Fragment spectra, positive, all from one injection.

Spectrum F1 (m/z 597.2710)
595.3804: 25, 443.2065: 37 (C25H31O7+ loss of C8H10O3), 431.2069: 50 (C24H31O7+ loss of C9H10O3), 429.1891: 51 (C24H29O7+ loss of C9H12O3), 417.1916: 24 (C23H29O7+ loss of C10H12O3), 403.1779: 24 (C22H27O7+ loss of C11H14O3), 375.1451: 25 (C20H23O7+), 361.1316: 27,
347.1146: 75 (C18H19O7+), 251.1647: 69 (C15H23O3+), 249.1123: 39 (C14H17O4+), 237.1484: 27 (C14H21O3+), 223.1335: 31 (C13H19O3+), 195.1019: 80 (C11H15O3+), 181.0864: 29 (C10H13O3+), 181.0505: 100 (C9H9O4+),
167.0712: 38, 155.0712: 59
Interpretation: C33H41O10+; most likely C33H40O10 as [M+H]+. No structure assigned. This scan alone may not settle the call. (p = 0.85). It comes off at 7.7 min.

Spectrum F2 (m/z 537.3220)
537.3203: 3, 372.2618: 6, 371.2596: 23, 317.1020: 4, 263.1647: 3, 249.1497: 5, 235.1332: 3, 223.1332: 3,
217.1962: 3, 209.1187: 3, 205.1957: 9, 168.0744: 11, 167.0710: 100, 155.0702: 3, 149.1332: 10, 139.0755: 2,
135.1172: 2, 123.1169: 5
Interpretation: Ranked ion formulas (unconfirmed): C25H49N2O8S+ 0.10. By mass alone: 149.1332 C11H17+. It comes off at 7.7 min.

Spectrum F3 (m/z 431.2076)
375.1430: 17 (C20H23O7+ loss of C4H8), 291.1585: 21 (C17H23O4+ loss of C7H8O3), 291.0888: 13, 248.1001: 14, 247.0967: 68 (C14H15O4+ loss of C10H16O3), 236.1002: 14, 235.0970: 100 (C13H15O4+ loss of C11H16O3), 223.0975: 87 (C12H15O4+),
217.0864: 56 (C13H13O3+), 205.0870: 67 (C12H13O3+), 197.1182: 18 (C11H17O3+), 195.1016: 19 (C11H15O3+), 193.0509: 24 (C10H9O4+), 183.1023: 15 (C10H15O3+), 181.0869: 26 (C10H13O3+), 181.0504: 44 (C9H9O4+),
153.0558: 37 (C8H9O3+), 141.0560: 55
Interpretation: C24H31O7+; most likely C24H30O7 as [M+H]+. No structure assigned. (p = 0.85). It comes off at 7.7 min.
Possible structures for C24H30O7 [M+H]+ (probability): CCC(C)C(=O)c1c(O)c(CC=C(C)C)c(O)c(Cc2c(O)c(C)c(C)oc2=O)c1O: 44%; not listed: 56%

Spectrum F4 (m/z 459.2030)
385.1287: 26 (C21H21O7+ loss of C4H10O), 295.1551: 37 (C16H23O5+ loss of C9H8O3), 291.1234: 25 (C16H19O5+ loss of C9H12O3), 279.1249: 30 (C15H19O5+ loss of C10H12O3), 261.1113: 34 (C15H17O4+ loss of C10H14O4), 235.0612: 46 (C12H11O5+), 233.0822: 26 (C13H13O4+), 223.0605: 51 (C11H11O5+),
221.0817: 68 (C12H13O4+), 217.0498: 98 (C12H9O4+), 207.1023: 25 (C12H15O3+), 205.0513: 100, 193.0510: 34 (C10H9O4+), 181.0861: 91 (C10H13O3+), 169.0857: 64 (C9H13O3+), 167.0708: 52,
155.0710: 32, 139.0400: 34 (C7H7O3+)
Interpretation: C25H31O8+; most likely C25H30O8 as [M+H]+. No structure assigned. (p = 0.92). It comes off at 7.8 min.

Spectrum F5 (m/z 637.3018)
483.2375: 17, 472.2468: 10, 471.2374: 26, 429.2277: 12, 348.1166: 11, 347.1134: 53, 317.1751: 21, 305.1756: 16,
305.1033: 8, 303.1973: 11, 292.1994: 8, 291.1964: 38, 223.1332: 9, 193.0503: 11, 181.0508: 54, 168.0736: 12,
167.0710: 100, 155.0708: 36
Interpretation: Ranked ion formulas (unconfirmed): C36H45O10+ 0.58. Top candidate: [M+H]+ of C36H44O10. Under C36H45O10+: assigned ions: 483.2375 C28H35O7+, 471.2374 C27H35O7+, 429.2277 C25H33O6+, 347.1134 C18H19O7+, 317.1751 C19H25O4+, 305.1756 C18H25O4+, 305.1033 C16H17O6+, 303.1973 C19H27O3+, 291.1964 C18H27O3+, 223.1332 C13H19O3+, 193.0503 C10H9O4+, 181.0508 C9H9O4+. It comes off at 7.8 min.

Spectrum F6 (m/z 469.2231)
469.2229: 5 (C27H33O7+ precursor), 423.1408: 5, 317.1621: 5, 316.1630: 26, 315.1601: 100 (C19H23O4+ loss of C8H10O3), 304.1624: 9, 303.1603: 45 (C18H23O4+ loss of C9H10O3), 259.0981: 6 (C15H15O4+),
253.1446: 21 (C14H21O4+), 247.0981: 19 (C14H15O4+), 235.0985: 4, 223.0981: 6 (C12H15O4+), 221.0820: 35 (C12H13O4+), 193.0500: 11 (C10H9O4+), 181.0507: 18 (C9H9O4+), 169.0866: 17 (C9H13O3+),
167.0699: 14, 155.0706: 14
Interpretation: C27H33O7+; most likely C27H32O7 as [M+H]+. No structure assigned. (p = 0.86). It comes off at 7.9 min.
Possible structures for C27H32O7 [M+H]+ (probability): C=C(CCC=C(C)C)C1Cc2c(O)c(C(C)=O)c(O)c(Cc3c(O)c(C)c(CC)oc3=O)c2O1: 21%; not listed: 79%

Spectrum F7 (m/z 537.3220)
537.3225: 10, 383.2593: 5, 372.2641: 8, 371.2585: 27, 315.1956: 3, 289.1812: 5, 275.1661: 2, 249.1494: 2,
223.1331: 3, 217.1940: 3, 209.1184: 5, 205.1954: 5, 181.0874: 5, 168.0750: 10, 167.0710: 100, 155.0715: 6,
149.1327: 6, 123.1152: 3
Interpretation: By mass alone: 149.1327 C11H17+. It comes off at 7.9 min.

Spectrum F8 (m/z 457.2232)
333.0976: 31 (C17H17O7+ loss of C9H16), 305.1736: 7 (C18H25O4+ loss of C8H8O3), 235.0929: 5, 231.0656: 7 (C13H11O4+), 227.0914: 12 (C11H15O5+), 221.0810: 13 (C12H13O4+), 217.0514: 5, 193.0507: 44 (C10H9O4+),
182.0539: 17, 181.0502: 100 (C9H9O4+), 175.0393: 7 (C10H7O3+), 167.0718: 17, 163.0404: 10, 155.0697: 17, 153.0563: 17, 142.0576: 5,
141.0549: 63 (C7H9O3+), 139.0399: 9 (C7H7O3+)
Interpretation: Tentatively CC(=O)c1c(O)c(CC=C(C)CCC=C(C)C)c(O)c(Cc2c(O)c(C)c(C)oc2=O)c1O or a related isomer (C26H32O7, [M+H]+). Class: Prenol lipids. (p = 0.52). It comes off at 7.9 min.
Possible structures for C26H32O7 [M+H]+ (probability): CC(=O)c1c(O)c(CC=C(C)CCC=C(C)C)c(O)c(Cc2c(O)c(C)c(C)oc2=O)c1O: 41%; not listed: 59%

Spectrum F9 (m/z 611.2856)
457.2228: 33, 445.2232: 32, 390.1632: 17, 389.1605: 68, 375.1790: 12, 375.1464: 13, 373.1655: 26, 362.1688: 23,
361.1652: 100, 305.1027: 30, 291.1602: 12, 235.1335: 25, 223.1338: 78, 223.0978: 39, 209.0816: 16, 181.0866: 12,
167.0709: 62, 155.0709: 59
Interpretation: Unknown. It comes off at 8.0 min.

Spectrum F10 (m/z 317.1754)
317.1738: 6 (C19H25O4+ precursor), 261.1176: 5, 249.1098: 5, 195.0670: 11, 194.0499: 7, 193.0500: 100 (C10H9O4+ loss of C9H16), 181.0861: 18 (C10H13O3+ loss of C9H12O), 176.0421: 10,
175.0385: 34 (C10H7O3+ loss of C9H18O), 167.0688: 9, 155.0704: 14, 149.0603: 34 (C9H9O2+ loss of C10H16O2), 139.0755: 5 (C8H11O2+ loss of C11H14O2), 105.0333: 8 (C7H5O+), 103.0558: 5
Interpretation: C19H25O4+; most likely C19H24O4 as [M+H]+. No structure assigned. (p = 0.71). It comes off at 8.0 min.

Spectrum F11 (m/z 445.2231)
389.1606: 17 (C21H25O7+ loss of C4H8), 305.1029: 10 (C16H17O6+ loss of C9H16O), 291.1599: 26 (C17H23O4+ loss of C8H10O3), 279.1598: 15 (C16H23O4+ loss of C9H10O3), 273.1496: 8 (C17H21O3+ loss of C8H12O4), 235.0972: 33 (C13H15O4+), 224.1009: 13, 223.0973: 100 (C12H15O4+),
217.0868: 55 (C13H13O3+), 209.0816: 24 (C11H13O4+), 206.0904: 10, 205.0867: 72 (C12H13O3+), 203.0713: 8 (C12H11O3+), 191.0714: 14 (C11H11O3+), 181.0869: 10 (C10H13O3+), 169.0866: 12 (C9H13O3+),
167.0709: 45, 155.0708: 62
Interpretation: Tentatively CCc1oc(=O)c(Cc2c(O)c(CC=C(C)C)c(O)c(C(=O)C(C)CC)c2O)c(O)c1C (C25H32O7, [M+H]+). (p = 0.51). It comes off at 8.1 min.
Possible structures for C25H32O7 [M+H]+ (probability): CCc1oc(=O)c(Cc2c(O)c(CC=C(C)C)c(O)c(C(=O)C(C)CC)c2O)c(O)c1C: 51%; CCc1oc(=O)c(Cc2c(O)c3c(c(C(=O)C(C)CC)c2O)OC(C)(C)CC3)c(O)c1C: 3%; not listed: 46%

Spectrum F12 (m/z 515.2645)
374.1354: 9, 373.1284: 51 (C20H21O7+ loss of C9H18O), 343.1910: 14 (C21H27O4+ loss of C8H12O4), 305.1022: 19 (C16H17O6+), 289.1429: 11 (C17H21O4+), 225.0768: 9 (C11H13O5+), 221.0785: 12, 220.0713: 12,
219.0655: 100 (C12H11O4+), 208.0700: 10, 207.0653: 85 (C11H11O4+), 195.0306: 11, 181.0866: 10 (C10H13O3+), 181.0500: 16 (C9H9O4+), 167.0706: 34, 165.0189: 23 (C8H5O4+),
155.0710: 99, 139.0388: 11 (C7H7O3+)
Interpretation: C29H39O8+; most likely C29H38O8 as [M+H]+. No structure assigned. Class: Prenol lipids. (p = 0.84). It comes off at 8.1 min.

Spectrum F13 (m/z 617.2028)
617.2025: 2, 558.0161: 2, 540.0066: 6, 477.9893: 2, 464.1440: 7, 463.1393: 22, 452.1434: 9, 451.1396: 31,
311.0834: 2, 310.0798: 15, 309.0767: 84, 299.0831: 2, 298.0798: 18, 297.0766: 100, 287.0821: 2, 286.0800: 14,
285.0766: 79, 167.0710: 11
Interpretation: Ranked ion formulas (unconfirmed): C22H37N2O18+ 0.17. It comes off at 8.2 min.

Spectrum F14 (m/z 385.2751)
385.2796: 3, 263.1655: 2, 253.1427: 8, 249.1496: 2, 219.1763: 5, 182.0887: 17, 181.0862: 100 (C10H13O3+), 169.0863: 11 (C9H13O3+),
167.0723: 7, 153.0915: 2, 149.1340: 10, 139.0738: 3, 138.0697: 2, 135.0795: 8, 128.0800: 2, 127.0752: 11 (C7H11O2+),
123.1156: 7, 107.0874: 2
Interpretation: Tentative composition C25H37O3+. Possibly formed in the source. (p = 0.69). It comes off at 8.2 min.

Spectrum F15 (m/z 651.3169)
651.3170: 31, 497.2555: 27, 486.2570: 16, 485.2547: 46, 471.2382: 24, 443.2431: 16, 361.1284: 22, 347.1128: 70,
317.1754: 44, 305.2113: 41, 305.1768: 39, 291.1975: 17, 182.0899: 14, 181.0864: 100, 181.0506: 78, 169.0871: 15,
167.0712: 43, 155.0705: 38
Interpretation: Ranked ion formulas (unconfirmed): C37H47O10+ 0.51. Top candidate: [M+H]+ of C37H46O10. Under C37H47O10+: assigned ions: 497.2555 C29H37O7+, 485.2547 C28H37O7+, 471.2382 C27H35O7+, 443.2431 C26H35O6+, 361.1284 C19H21O7+, 347.1128 C18H19O7+, 317.1754 C19H25O4+, 305.2113 C19H29O3+, 305.1768 C18H25O4+, 291.1975 C18H27O3+, 181.0864 C10H13O3+, 181.0506 C9H9O4+, 169.0871 C9H13O3+. It comes off at 8.3 min.

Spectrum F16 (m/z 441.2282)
318.1049: 19, 317.1032: 100 (C17H17O6+ loss of C9H16), 299.0910: 5 (C17H15O5+ loss of C9H18O), 289.1038: 6, 276.0975: 6, 275.0924: 29 (C15H15O5+ loss of C11H18O), 247.1012: 5, 244.0694: 7,
243.0666: 40 (C14H11O4+ loss of C12H22O2), 233.0805: 17 (C13H13O4+), 231.0312: 8, 225.0508: 4, 205.0857: 5 (C12H13O3+), 205.0497: 5 (C11H9O4+), 201.0554: 5 (C12H9O3+), 179.0706: 12 (C10H11O3+),
167.0724: 8, 151.0764: 5 (C9H11O2+)
Interpretation: Tentative composition C26H33O6+. (p = 0.65). It comes off at 8.3 min.

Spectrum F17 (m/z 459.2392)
403.1749: 22 (C22H27O7+ loss of C4H8), 319.1188: 11 (C17H19O6+ loss of C9H16O), 291.1592: 32 (C17H23O4+ loss of C9H12O3), 279.1593: 16 (C16H23O4+ loss of C10H12O3), 277.1438: 11 (C16H21O4+ loss of C10H14O3), 235.0974: 36 (C13H15O4+), 224.1009: 16, 223.0971: 100 (C12H15O4+),
221.0808: 15 (C12H13O4+), 217.0865: 44 (C13H13O3+), 209.0820: 43 (C11H13O4+), 205.0862: 51 (C12H13O3+), 203.0706: 9 (C12H11O3+), 195.1024: 17 (C11H15O3+), 191.0706: 21 (C11H11O3+), 183.1021: 16 (C10H15O3+),
181.0871: 41 (C10H13O3+), 169.0864: 47 (C9H13O3+)
Interpretation: Tentatively CCc1oc(=O)c(Cc2c(O)c(CC=C(C)C)c(O)c(C(=O)C(C)CC)c2OC)c(O)c1C or a related isomer (C26H34O7, [M+H]+). Class: Organooxygen compounds. (p = 0.52). It comes off at 8.3 min.

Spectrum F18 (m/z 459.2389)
403.1756: 17 (C22H27O7+ loss of C4H8), 291.1606: 23 (C17H23O4+ loss of C9H12O3), 279.1601: 16 (C16H23O4+ loss of C10H12O3), 237.1132: 25 (C13H17O4+), 235.0969: 26 (C13H15O4+), 231.1017: 12 (C14H15O3+), 224.0999: 13, 223.0969: 100 (C12H15O4+),
219.1023: 14 (C13H15O3+), 217.0862: 41 (C13H13O3+), 209.0813: 16 (C11H13O4+), 206.0897: 9, 205.0870: 60 (C12H13O3+), 191.0711: 8 (C11H11O3+), 181.0867: 38 (C10H13O3+), 169.0864: 54 (C9H13O3+),
167.0706: 10, 155.0705: 14
Interpretation: Tentatively CCc1oc(=O)c(Cc2c(O)c(CC=C(C)C)c(O)c(C(=O)C(C)CC)c2OC)c(O)c1C or a related isomer (C26H34O7, [M+H]+). (p = 0.52). It comes off at 8.4 min.

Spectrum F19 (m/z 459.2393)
411.3632: 47, 249.1144: 35, 238.1176: 16, 237.1130: 65 (C13H17O4+), 235.0975: 32 (C13H15O4+), 224.1013: 19, 223.0965: 100 (C12H15O4+), 219.1024: 42 (C13H15O3+),
217.0873: 34 (C13H13O3+), 205.0862: 42 (C12H13O3+), 203.1804: 21 (C15H23+), 195.0659: 35 (C10H11O4+), 181.0871: 28 (C10H13O3+), 169.0872: 40 (C9H13O3+), 167.0709: 31, 163.1486: 25 (C12H19+),
155.0712: 35, 139.0760: 20 (C8H11O2+)
Interpretation: C26H35O7+; most likely C26H34O7 as [M+H]+. No structure assigned. (p = 0.75). It comes off at 8.4 min.

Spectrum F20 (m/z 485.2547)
362.1342: 5, 361.1289: 21 (C19H21O7+ loss of C9H16), 317.1757: 10 (C19H25O4+ loss of C9H12O3), 305.1746: 11 (C18H25O4+ loss of C10H12O3), 303.1613: 3, 235.0980: 3, 195.0642: 4, 194.0554: 3,
193.0502: 31 (C10H9O4+), 182.0533: 9, 181.0871: 17 (C10H13O3+), 181.0502: 100 (C9H9O4+), 175.0387: 4, 170.0888: 5, 169.0867: 45 (C9H13O3+), 167.0698: 4,
163.0395: 9 (C9H7O3+), 155.0721: 4
Interpretation: Tentatively CCCc1oc(=O)c(Cc2c(O)c(CC=C(C)CCC=C(C)C)c(O)c(C(C)=O)c2O)c(O)c1C or a related isomer (C28H36O7, [M+H]+). Class: Prenol lipids. (p = 0.52). It comes off at 8.4 min.
Possible structures for C28H36O7 [M+H]+ (probability): CCCc1oc(=O)c(Cc2c(O)c(CC=C(C)CCC=C(C)C)c(O)c(C(C)=O)c2O)c(O)c1C: 35%; not listed: 65%

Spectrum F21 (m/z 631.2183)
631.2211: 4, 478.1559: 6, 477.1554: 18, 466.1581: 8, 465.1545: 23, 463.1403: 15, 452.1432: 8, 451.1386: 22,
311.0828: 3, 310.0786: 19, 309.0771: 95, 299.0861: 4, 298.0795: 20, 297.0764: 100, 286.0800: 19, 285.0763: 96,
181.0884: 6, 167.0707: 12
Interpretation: Ranked ion formulas (unconfirmed): C35H35O11+ 0.52. Top candidate: [M+H]+ of C35H34O11. Under C35H35O11+: fragments: 477.1554 C27H25O8+, 465.1545 C26H25O8+, 463.1403 C26H23O8+, 451.1386 C25H23O8+, 309.0771 C18H13O5+, 297.0764 C17H13O5+, 285.0763 C16H13O5+. It comes off at 8.5 min.

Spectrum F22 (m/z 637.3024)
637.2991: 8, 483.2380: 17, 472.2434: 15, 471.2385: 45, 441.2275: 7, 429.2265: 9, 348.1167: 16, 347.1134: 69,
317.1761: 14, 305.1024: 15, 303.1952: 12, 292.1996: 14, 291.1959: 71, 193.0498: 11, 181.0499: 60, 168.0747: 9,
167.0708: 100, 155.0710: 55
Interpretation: Unassigned. It comes off at 8.5 min.

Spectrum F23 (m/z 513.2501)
389.1263: 16 (C20H21O8+ loss of C9H16), 372.1170: 9, 371.1141: 39 (C20H19O7+ loss of C9H18O), 359.1883: 11 (C21H27O5+ loss of C8H10O3), 347.1884: 18, 329.1767: 18 (C20H25O4+ loss of C9H12O4), 289.1448: 26 (C17H21O4+), 235.0608: 19 (C12H11O5+),
223.0601: 25 (C11H11O5+), 218.0561: 9, 217.0503: 100 (C12H9O4+), 206.0520: 8, 205.0497: 74 (C11H9O4+), 193.0501: 9 (C10H9O4+), 167.0711: 25, 165.0182: 11 (C8H5O4+),
155.0704: 53, 139.0402: 10 (C7H7O3+)
Interpretation: C29H37O8+; most likely C29H36O8 as [M+H]+. No structure assigned. (p = 0.85). It comes off at 8.6 min.

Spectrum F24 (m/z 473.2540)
417.1870: 8, 333.1361: 9, 292.1674: 6, 291.1595: 25 (C17H23O4+ loss of C10H14O3), 279.1564: 10, 273.1470: 7, 235.0969: 23 (C13H15O4+), 224.1011: 18,
223.0972: 100 (C12H15O4+), 218.0903: 7, 217.0879: 33, 206.0903: 10, 205.0862: 57 (C12H13O3+), 195.1030: 36 (C11H15O3+), 183.1025: 48 (C10H15O3+), 181.0501: 9 (C9H9O4+),
167.0703: 6, 139.0393: 9 (C7H7O3+)
Interpretation: C27H37O7+; most likely C27H36O7 as [M+H]+. No structure assigned. (p = 0.90). It comes off at 8.6 min.

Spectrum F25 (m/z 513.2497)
389.1237: 24 (C20H21O8+ loss of C9H16), 371.1135: 43 (C20H19O7+ loss of C9H18O), 359.1864: 14 (C21H27O5+ loss of C8H10O3), 347.1862: 23 (C20H27O5+ loss of C9H10O3), 331.0815: 13 (C17H15O7+ loss of C12H22O), 329.1749: 14 (C20H25O4+ loss of C9H12O4), 289.1438: 40 (C17H21O4+), 235.0598: 33 (C12H11O5+),
223.0603: 39 (C11H11O5+), 218.0532: 18, 217.0499: 100 (C12H9O4+), 206.0531: 11, 205.0504: 56 (C11H9O4+), 193.0500: 11 (C10H9O4+), 167.0702: 31, 165.0184: 13 (C8H5O4+),
155.0708: 84, 139.0384: 18 (C7H7O3+)
Interpretation: C29H37O8+; most likely C29H36O8 as [M+H]+. No structure assigned. (p = 0.85). It comes off at 8.6 min.

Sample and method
Source given for the study: food metagenome
MS platform: maXis
Study design: Untargeted LC-MS/MS foodomics survey of many different foods (plants, meats, fish, teas, nuts) extracted with ethanol. Each sample is a different food item, so the design is a catalogue of food types rather than an intervention.
Food type: Curry_plant
Method: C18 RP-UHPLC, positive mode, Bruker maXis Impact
Extract: ethanol
Material: curry plant
Setting: food
Study: GFOP - Food subset - Ion Identity Networking
Keywords: GFOP, Food, FoodOmics, untargeted metabolomics
Accession: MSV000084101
